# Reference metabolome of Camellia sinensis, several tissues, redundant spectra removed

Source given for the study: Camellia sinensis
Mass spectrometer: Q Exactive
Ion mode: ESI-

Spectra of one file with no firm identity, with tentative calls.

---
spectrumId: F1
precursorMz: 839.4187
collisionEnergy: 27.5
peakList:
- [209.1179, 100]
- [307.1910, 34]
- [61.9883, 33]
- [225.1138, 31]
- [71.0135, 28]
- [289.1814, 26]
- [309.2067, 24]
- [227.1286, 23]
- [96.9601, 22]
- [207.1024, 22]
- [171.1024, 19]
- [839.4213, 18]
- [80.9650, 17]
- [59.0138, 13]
Small ions: 71.0135 C3H3O2-, 59.0138 C2H3O2-.

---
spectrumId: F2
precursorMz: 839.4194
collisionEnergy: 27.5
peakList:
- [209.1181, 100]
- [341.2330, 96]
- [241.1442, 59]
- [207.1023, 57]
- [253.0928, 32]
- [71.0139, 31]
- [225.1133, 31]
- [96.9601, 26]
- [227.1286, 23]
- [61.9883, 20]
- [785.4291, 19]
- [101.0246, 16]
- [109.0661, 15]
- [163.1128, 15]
Small ions: 109.0661 C7H9O-, 101.0246 C4H5O3-, 71.0139 C3H3O2-.

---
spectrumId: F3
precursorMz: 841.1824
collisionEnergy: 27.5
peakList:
- [285.0402, 100, "C15H9O6-"]
- [145.0294, 13, "C9H5O2-"]
- [229.0501, 9]
- [255.0294, 9]
- [797.1948, 8, "C38H37O19- loss of CO2"]
- [286.0438, 8]
- [284.0325, 8]
- [257.0452, 6, "C14H9O5-"]
- [227.0343, 6]
- [96.9598, 5]
- [651.1564, 5, "C29H31O17- loss of C10H6O4"]
- [151.0035, 5]
- [59.0137, 5, "C2H3O2-"]
- [71.0138, 4]
C39H37O21-; most likely C39H38O21 as [M-H]-. No structure assigned. Class: Flavonoids.

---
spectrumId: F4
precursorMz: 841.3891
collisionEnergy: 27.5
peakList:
- [453.1796, 100, "C19H33O10S-"]
- [96.9601, 76, "HO4S-"]
- [335.1247, 12]
- [454.1827, 11]
- [455.1795, 3]
- [273.1228, 3]
- [79.9574, 3]
Best ion formula, uncertain: C38H65O18S-.

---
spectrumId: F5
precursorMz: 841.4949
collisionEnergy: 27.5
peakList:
- [781.4737, 100, "C42H69O13- loss of C2H4O2"]
- [71.0138, 29, "C3H3O2-"]
- [59.0138, 26, "C2H3O2-"]
- [101.0244, 25, "C4H5O3-"]
- [782.4769, 21]
- [113.0244, 16, "C5H5O3-"]
- [61.9883, 14]
- [89.0244, 13, "C3H5O3-"]
- [779.4218, 13, "C41H63O14- loss of C3H10O"]
- [85.0295, 12, "C4H5O2-"]
- [161.0453, 6, "C6H9O5-"]
- [83.0138, 6, "C4H3O2-"]
- [73.0296, 5, "C3H5O2-"]
- [87.0087, 5, "C3H3O3-"]
Best ion formula, uncertain: C44H73O15-.

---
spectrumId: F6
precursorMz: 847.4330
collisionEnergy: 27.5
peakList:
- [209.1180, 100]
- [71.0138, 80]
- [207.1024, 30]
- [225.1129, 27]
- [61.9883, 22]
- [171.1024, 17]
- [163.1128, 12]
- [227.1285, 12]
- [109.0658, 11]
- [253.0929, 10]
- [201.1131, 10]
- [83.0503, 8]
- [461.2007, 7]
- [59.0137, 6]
Small ions: 109.0658 C7H9O-, 83.0503 C5H7O-, 71.0138 C3H3O2-, 59.0137 C2H3O2-.

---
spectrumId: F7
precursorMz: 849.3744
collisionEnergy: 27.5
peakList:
- [849.3753, 100, "precursor"]
- [197.1181, 48, "C11H17O3-"]
- [209.1180, 47, "C12H17O3-"]
- [71.0138, 15, "C3H3O2-"]
- [59.0137, 14, "C2H3O2-"]
- [101.0244, 9, "C4H5O3-"]
- [89.0244, 9, "C3H5O3-"]
- [179.1076, 6, "C11H15O2-"]
- [69.0345, 5, "C4H5O-"]
- [85.0294, 4, "C4H5O2-"]
- [113.0244, 4, "C5H5O3-"]
- [161.0968, 4, "C11H13O-"]
- [83.0502, 4, "C5H7O-"]
- [241.1082, 3, "C12H17O5-"]
Best ion formula, uncertain: C39H61O20-.

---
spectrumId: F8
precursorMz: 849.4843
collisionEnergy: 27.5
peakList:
- [849.4847, 100, "precursor"]
- [255.2328, 42, "C16H31O2-"]
- [169.1234, 34, "C10H17O2-"]
- [59.0138, 13, "C2H3O2-"]
- [71.0138, 11, "C3H3O2-"]
- [89.0244, 10, "C3H5O3-"]
- [151.1128, 9, "C10H15O-"]
- [101.0245, 8, "C4H5O3-"]
- [113.0246, 5, "C5H5O3-"]
- [97.0658, 4, "C6H9O-"]
- [213.1126, 4]
- [85.0294, 3, "C4H5O2-"]
- [256.2365, 3]
- [125.0239, 2, "C6H5O3-"]
C42H73O17-; most likely C42H74O17 as [M-H]-. No structure assigned.

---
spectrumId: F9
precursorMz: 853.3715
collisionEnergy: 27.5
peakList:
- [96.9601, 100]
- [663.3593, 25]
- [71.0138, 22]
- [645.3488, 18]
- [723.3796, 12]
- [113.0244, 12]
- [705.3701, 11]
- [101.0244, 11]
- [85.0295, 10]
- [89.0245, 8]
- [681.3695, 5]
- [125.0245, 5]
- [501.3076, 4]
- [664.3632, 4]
Small ions: 113.0244 C5H5O3-, 101.0244 C4H5O3-, 89.0245 C3H5O3-, 85.0295 C4H5O2-, 71.0138 C3H3O2-.

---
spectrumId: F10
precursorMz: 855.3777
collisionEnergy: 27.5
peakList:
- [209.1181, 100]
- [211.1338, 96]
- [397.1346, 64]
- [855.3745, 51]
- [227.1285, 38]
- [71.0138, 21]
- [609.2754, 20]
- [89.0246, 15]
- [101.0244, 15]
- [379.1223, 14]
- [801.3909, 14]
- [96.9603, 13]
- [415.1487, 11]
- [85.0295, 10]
Small ions: 101.0244 C4H5O3-, 89.0246 C3H5O3-, 85.0295 C4H5O2-, 71.0138 C3H3O2-. Often a marker: 89.0246 (lactate); isomers are possible.

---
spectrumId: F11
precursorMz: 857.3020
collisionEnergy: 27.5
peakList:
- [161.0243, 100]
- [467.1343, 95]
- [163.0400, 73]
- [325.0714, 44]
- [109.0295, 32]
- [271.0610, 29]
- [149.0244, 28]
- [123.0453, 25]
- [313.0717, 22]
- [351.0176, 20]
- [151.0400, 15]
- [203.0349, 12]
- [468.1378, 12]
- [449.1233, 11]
Small ions: 123.0453 C7H7O2-, 109.0295 C6H5O2-.

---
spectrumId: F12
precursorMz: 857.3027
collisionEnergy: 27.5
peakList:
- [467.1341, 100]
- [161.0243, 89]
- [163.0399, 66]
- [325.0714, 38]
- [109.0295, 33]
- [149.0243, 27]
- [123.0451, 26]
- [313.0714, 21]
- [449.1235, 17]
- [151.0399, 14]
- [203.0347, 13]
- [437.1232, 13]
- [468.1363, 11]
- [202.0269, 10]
Small ions: 123.0451 C7H7O2-, 109.0295 C6H5O2-.

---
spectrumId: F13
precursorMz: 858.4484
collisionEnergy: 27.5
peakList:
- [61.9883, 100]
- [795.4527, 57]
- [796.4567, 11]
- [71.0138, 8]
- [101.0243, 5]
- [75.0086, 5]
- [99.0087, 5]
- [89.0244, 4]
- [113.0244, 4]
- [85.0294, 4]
Small ions: 101.0243 C4H5O3-, 71.0138 C3H3O2-.

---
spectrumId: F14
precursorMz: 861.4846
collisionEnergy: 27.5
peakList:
- [207.1024, 100, "C12H15O3-"]
- [255.2327, 83, "C16H31O2-"]
- [861.4849, 65, "precursor"]
- [397.1348, 51, "C15H25O12-"]
- [225.1131, 37, "C12H17O4-"]
- [109.0658, 33, "C7H9O-"]
- [71.0138, 27, "C3H3O2-"]
- [89.0244, 24, "C3H5O3-"]
- [163.1127, 20, "C11H15O-"]
- [101.0243, 18, "C4H5O3-"]
- [97.0295, 14, "C5H5O2-"]
- [415.1466, 13, "C15H27O13-"]
- [113.0246, 11, "C5H5O3-"]
- [379.1238, 8]
C43H73O17-; most likely C43H74O17 as [M-H]-. No structure assigned.

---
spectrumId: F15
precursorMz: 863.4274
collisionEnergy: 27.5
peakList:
- [211.1337, 100, "C12H19O3-"]
- [397.1347, 21, "C15H25O12-"]
- [609.2761, 11, "C27H45O15-"]
- [591.2653, 10, "C27H43O14-"]
- [71.0138, 10, "C3H3O2-"]
- [183.1390, 9, "C11H19O2-"]
- [89.0244, 9, "C3H5O3-"]
- [101.0243, 7, "C4H5O3-"]
- [61.9883, 6]
- [379.1240, 6, "C15H23O11-"]
- [212.1376, 5]
- [415.1451, 4]
- [113.0244, 4]
- [96.9603, 4]
Best ion formula, uncertain: C41H67O19-.
